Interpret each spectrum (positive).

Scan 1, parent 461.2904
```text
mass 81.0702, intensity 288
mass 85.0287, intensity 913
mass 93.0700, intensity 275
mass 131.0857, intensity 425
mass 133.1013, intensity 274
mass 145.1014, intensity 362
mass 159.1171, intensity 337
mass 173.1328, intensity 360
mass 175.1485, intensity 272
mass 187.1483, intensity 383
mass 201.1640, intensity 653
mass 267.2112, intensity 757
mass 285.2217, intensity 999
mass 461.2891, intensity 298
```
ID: Ion formula probably C27H41O6+. tR 6.0 min.

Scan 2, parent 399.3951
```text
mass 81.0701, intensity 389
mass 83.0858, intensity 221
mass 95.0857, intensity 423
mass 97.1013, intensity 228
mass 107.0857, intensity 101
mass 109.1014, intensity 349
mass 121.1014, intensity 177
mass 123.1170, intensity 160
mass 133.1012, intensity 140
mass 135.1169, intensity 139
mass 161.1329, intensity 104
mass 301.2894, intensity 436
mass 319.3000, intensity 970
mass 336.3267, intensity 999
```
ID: Small ions: 109.1014 C8H13+, 97.1013 C7H13+, 95.0857 C7H11+, 83.0858 C6H11+, 81.0701 C6H9+. Tentative formulas, best first: C24H51N2O2+ (83% of fragment height). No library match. tR 6.1 min.

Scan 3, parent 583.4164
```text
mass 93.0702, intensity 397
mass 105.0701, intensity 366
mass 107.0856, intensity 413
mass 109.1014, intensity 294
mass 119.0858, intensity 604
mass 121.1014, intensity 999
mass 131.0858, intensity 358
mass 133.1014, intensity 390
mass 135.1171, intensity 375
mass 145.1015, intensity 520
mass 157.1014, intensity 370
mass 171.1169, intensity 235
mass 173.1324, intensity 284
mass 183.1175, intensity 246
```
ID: C40H55O3+; most likely C40H54O3 as [M+H]+. No structure assigned. Class: Prenol lipids. (p = 0.81). tR 6.1 min.

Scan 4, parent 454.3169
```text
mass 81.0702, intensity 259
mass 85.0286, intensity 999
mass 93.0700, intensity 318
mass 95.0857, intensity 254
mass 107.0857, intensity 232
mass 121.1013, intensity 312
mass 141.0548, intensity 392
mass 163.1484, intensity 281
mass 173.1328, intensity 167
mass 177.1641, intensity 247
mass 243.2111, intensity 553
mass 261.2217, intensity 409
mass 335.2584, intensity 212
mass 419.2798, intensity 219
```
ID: Precursor loses H2O + NH3 to 419.2798. Ion formula probably C25H44NO6+. tR 6.2 min.

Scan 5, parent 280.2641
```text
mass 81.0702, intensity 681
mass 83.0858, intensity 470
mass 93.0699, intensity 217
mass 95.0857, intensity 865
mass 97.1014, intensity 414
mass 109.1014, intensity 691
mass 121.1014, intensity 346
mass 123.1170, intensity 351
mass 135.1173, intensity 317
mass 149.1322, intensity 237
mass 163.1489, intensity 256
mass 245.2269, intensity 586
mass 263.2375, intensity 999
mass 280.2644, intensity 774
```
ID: Precursor loses NH3 to 263.2375, H2O + NH3 to 245.2269. Probably FA 18:2 amide, C18H33NO, as [M+H]+. (p = 0.79). tR 6.2 min.

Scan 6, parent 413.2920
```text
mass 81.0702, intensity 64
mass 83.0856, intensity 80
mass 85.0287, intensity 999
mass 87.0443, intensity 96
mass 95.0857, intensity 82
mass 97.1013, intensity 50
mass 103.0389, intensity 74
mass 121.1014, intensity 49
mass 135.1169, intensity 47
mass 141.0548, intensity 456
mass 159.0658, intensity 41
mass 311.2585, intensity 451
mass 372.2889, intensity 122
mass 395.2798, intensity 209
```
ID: Ion formula probably C23H41O6+. tR 6.2 min.

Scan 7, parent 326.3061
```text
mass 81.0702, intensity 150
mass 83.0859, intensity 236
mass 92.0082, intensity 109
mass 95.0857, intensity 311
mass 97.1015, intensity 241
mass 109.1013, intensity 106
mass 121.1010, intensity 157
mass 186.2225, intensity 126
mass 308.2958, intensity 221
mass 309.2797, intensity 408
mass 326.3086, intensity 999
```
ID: Precursor loses NH3 to 309.2797, H2O to 308.2958. A weak lead: NAE 18:1, C20H39NO2, [M+H]+. (p = 0.51). tR 6.3 min.

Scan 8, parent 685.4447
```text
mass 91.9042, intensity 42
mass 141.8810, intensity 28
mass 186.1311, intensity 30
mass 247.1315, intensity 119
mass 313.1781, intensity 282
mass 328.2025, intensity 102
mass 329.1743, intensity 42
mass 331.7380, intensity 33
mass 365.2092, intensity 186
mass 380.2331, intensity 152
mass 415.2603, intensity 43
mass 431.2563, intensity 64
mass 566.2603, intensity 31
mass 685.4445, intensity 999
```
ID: Tentative formulas, best first: C42H62NaO6+ (75% of fragment height). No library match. tR 6.3 min.

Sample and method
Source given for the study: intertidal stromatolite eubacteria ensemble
Acquired on: Q Exactive
Preparation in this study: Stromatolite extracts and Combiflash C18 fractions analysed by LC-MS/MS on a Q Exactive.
Run details: setting: intertidal pool
Project: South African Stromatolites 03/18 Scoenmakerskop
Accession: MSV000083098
